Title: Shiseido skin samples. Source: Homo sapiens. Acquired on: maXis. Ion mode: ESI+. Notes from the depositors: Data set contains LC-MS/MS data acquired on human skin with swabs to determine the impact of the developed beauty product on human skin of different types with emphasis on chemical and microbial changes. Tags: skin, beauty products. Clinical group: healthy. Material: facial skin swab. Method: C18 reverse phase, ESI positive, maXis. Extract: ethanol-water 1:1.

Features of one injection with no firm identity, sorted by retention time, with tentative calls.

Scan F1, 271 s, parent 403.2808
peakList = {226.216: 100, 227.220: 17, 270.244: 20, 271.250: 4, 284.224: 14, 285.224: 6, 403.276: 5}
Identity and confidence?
C20H39N2O6+; most likely C20H38N2O6 as [M+H]+. No structure assigned. Estimated probability 0.85.
Ranked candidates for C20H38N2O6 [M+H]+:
  CCCCCCCCCCCC(=O)N(CCO)CCN(CC(=O)O)CC(=O)O: 0.28
  CCCCCCCCCCCC(=O)NCCN(CCOCC(=O)O)CC(=O)O: 0.08
  none of these: 0.64
Fragment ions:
  226.216 = C14H28NO+
  270.244 = C16H32NO2+
  284.224 = C16H30NO3+
  403.276 = C20H39N2O6+ precursor

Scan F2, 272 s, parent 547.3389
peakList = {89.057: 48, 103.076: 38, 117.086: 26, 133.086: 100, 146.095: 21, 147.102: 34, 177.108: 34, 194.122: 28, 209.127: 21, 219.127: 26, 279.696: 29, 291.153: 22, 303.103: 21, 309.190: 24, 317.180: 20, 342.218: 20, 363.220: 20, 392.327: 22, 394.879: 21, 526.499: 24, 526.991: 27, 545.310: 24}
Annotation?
Ion formula probably C24H51O13+. This scan alone may not settle the call. Much of the strong signal is not assigned to this ion.

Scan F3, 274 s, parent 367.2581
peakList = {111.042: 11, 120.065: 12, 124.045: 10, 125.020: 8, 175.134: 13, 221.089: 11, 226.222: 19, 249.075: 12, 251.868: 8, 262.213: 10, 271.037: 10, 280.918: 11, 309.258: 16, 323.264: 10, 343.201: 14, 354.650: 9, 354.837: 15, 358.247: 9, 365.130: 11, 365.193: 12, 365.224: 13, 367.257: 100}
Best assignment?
Ion formula probably C18H36N2NaO4+. This ion alone may not settle the call.

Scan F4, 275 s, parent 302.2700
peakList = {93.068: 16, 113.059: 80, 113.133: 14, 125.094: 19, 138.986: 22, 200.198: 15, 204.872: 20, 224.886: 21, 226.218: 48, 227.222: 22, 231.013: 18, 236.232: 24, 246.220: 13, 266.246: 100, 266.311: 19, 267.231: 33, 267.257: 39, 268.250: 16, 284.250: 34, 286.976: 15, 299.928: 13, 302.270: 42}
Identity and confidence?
C17H36NO3+; most likely C17H35NO3 as [M+H]+. No structure assigned. This scan alone may not settle the call. Estimated probability 0.73.
Fragment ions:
  93.068 = C7H9+
  113.059 = C6H9O2+
  113.133 = C8H17+
  125.094 = C8H13O+
  226.218 = C14H28NO+
  266.246 = C17H32NO+
  267.231 = C17H31O2+
  302.270 = C17H36NO3+ precursor

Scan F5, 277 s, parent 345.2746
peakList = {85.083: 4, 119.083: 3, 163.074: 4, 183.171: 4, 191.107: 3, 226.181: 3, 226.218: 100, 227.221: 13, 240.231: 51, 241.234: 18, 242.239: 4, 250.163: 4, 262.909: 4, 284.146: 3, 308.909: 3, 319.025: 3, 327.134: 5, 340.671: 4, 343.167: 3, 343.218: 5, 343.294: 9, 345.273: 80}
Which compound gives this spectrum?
C18H37N2O4+; most likely C18H36N2O4 as [M+H]+. No structure assigned. This scan alone may not settle the call. Estimated probability 0.78.
Ranked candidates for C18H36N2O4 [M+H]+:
  CCCCCCCCCCCC(=O)NCCN(CCO)CC(=O)O: 0.35
  CCCCCCCCCCCC(=O)N(CCO)CCNCC(=O)O: 0.03
  none of these: 0.62
Fragment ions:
  226.218 = C14H28NO+
  240.231 = C15H30NO+
  345.273 = C18H37N2O4+ precursor

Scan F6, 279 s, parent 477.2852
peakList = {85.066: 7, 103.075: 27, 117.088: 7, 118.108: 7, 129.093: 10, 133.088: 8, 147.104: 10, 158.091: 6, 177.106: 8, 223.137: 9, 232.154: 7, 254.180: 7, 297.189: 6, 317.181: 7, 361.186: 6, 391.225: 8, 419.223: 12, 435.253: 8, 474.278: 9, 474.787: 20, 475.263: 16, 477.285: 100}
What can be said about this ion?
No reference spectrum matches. No formula scored well. By mass alone: 129.093 C7H13O2+.

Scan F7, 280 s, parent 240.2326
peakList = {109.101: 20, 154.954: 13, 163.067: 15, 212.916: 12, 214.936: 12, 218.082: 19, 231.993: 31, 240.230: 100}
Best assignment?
Ion formula probably C15H30NO+. May be an in-source fragment.

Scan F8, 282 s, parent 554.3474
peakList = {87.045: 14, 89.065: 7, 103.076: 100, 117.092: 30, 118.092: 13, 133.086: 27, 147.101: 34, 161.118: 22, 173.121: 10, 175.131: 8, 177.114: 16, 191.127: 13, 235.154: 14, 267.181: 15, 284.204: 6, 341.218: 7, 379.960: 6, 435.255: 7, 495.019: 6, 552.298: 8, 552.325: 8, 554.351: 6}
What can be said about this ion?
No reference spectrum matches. Ranked ion formulas (unconfirmed): C26H53NO9P+ (score 0.31, explains 83%). By mass alone: 87.045 C4H7O2+.

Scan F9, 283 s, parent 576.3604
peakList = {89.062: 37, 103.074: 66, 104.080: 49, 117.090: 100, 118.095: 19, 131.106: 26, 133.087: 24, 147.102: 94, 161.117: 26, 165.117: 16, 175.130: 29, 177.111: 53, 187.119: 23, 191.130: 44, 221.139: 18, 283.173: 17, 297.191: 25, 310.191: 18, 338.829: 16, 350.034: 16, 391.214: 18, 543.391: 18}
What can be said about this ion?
Ion formula C25H54NO13+; adduct and structure open. This scan alone may not settle the call. Estimated probability 0.91.
Fragment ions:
  103.074 = C5H11O2+
  117.090 = C6H13O2+
  131.106 = C7H15O2+
  133.087 = C6H13O3+
  147.102 = C7H15O3+
  161.117 = C8H17O3+
  177.111 = C8H17O4+
  221.139 = C10H21O5+
  283.173 = C12H27O7+
  297.191 = C13H29O7+

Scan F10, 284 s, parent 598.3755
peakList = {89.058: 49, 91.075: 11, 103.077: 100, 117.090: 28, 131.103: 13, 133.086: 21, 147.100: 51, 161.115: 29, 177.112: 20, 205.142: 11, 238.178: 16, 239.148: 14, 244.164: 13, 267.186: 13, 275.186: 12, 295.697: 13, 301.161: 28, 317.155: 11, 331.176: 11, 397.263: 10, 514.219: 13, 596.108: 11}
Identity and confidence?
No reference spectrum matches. No formula scored well. By mass alone: 91.075 C4H11O2+, 89.058 C4H9O2+. Possible markers: 89.058 (polyethylene glycol unit).

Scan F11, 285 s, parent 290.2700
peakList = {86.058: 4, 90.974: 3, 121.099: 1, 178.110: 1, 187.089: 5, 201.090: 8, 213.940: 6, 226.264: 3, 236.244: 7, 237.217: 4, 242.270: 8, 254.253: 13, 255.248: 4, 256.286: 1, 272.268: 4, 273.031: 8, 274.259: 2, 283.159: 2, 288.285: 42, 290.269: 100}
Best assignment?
Ion formula probably C16H36NO3+. This scan alone may not settle the call.

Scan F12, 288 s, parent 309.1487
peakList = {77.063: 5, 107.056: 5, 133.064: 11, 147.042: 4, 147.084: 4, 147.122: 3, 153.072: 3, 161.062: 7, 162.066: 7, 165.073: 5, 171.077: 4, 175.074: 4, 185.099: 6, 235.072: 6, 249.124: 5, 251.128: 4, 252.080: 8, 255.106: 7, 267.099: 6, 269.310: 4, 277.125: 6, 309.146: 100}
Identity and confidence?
Ion formula probably C20H21O3+.

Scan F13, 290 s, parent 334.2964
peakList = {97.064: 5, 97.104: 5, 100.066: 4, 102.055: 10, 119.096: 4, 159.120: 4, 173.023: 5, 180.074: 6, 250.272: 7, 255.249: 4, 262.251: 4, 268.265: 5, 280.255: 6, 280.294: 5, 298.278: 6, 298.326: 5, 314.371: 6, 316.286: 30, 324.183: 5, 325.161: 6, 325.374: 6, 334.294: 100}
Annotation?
Ion formula probably C18H40NO4+. This scan alone may not settle the call.

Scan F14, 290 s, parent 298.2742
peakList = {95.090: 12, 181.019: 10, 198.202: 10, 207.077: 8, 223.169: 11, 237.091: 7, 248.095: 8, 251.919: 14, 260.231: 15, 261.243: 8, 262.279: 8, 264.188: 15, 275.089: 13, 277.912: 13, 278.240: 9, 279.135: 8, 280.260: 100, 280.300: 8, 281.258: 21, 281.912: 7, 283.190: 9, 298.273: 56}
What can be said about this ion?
Ion formula probably C18H36NO2+.

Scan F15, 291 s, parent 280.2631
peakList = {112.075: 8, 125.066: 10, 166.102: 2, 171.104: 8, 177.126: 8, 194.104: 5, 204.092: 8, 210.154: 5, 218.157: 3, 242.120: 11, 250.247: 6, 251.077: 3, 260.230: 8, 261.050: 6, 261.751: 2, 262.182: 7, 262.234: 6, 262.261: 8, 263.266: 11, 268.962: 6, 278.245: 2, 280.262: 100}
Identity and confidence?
Ion formula probably C18H34NO+. This scan alone may not settle the call.

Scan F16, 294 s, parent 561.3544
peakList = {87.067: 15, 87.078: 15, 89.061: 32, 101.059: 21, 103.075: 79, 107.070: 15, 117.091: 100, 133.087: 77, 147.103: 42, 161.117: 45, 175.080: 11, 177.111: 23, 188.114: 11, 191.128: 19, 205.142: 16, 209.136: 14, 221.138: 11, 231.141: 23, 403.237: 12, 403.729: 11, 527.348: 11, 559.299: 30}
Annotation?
C25H53O13+; most likely C25H52O13 as [M+H]+. No structure assigned. This scan alone may not settle the call. Estimated probability 0.81.
Ranked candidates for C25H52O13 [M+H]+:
  COCCOCCOCCOCCOCCOCCOCCOCCOCCOCCOCCOCCO: 0.35
  none of these: 0.65
Fragment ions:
  89.061 = C4H9O2+
  101.059 = C5H9O2+
  103.075 = C5H11O2+
  107.070 = C4H11O3+
  117.091 = C6H13O2+
  133.087 = C6H13O3+
  147.103 = C7H15O3+
  161.117 = C8H17O3+
  177.111 = C8H17O4+
  191.128 = C9H19O4+
  205.142 = C10H21O4+
  209.136 = C9H21O5+
  221.138 = C10H21O5+
  231.141 = C15H19O2+

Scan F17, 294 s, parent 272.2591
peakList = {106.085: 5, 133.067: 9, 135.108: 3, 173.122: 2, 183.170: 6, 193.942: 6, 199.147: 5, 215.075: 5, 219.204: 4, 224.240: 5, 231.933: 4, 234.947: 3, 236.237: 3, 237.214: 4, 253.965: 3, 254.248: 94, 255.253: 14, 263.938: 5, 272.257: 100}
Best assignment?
C16H34NO2+; most likely C16H33NO2 as [M+H]+. No structure assigned. This scan alone may not settle the call. Estimated probability 0.92.
Fragment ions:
  106.085 = C4H12NO2+
  224.240 = C15H30N+
  254.248 = C16H32NO+
  272.257 = C16H34NO2+ precursor

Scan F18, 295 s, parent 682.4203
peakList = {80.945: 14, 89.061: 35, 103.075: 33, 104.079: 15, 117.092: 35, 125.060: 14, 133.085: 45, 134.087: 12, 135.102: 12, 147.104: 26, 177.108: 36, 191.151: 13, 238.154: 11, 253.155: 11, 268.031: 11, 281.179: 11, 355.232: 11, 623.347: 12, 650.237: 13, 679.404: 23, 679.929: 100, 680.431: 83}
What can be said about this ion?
Ion formula probably C29H64NO16+. This spectrum alone may not be enough to confirm it.

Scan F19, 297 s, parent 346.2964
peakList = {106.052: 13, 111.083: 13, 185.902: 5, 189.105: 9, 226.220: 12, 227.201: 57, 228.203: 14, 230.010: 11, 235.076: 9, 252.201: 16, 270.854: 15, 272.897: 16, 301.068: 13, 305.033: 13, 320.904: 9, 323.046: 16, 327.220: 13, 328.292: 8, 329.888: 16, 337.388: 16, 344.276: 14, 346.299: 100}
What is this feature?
Ion formula probably C19H40NO4+. This scan alone may not settle the call. Much of the strong signal is not assigned to this ion.

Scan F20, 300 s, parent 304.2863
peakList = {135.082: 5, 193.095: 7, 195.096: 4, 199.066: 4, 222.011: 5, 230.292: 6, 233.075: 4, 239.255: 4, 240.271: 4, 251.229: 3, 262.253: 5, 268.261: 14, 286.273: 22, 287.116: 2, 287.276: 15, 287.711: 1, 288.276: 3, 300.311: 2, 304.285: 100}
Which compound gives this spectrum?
Ion formula probably C17H38NO3+.

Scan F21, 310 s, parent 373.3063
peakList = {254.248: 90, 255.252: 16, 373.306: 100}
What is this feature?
Likely CCCCCCCCCCCCCC(=O)NCCN(CCO)CC(=O)O or a close isomer (C20H40N2O4, [M+H]+). Class: Carboxylic acids and derivatives. Estimated probability 0.81.
Ranked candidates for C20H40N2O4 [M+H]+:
  CCCCCCCCCCCCCC(=O)NCCN(CCO)CC(=O)O: 0.81
  none of these: 0.19
Fragment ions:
  254.248 = C16H32NO+
  373.306 = C20H41N2O4+ precursor

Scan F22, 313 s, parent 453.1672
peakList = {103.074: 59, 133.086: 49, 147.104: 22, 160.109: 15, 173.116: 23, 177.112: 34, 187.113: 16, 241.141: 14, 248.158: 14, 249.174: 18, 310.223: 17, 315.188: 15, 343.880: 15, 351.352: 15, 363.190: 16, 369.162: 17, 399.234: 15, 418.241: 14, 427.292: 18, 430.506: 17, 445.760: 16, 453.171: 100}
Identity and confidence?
Ion formula probably C24H30KO6+. This ion alone may not settle the call.
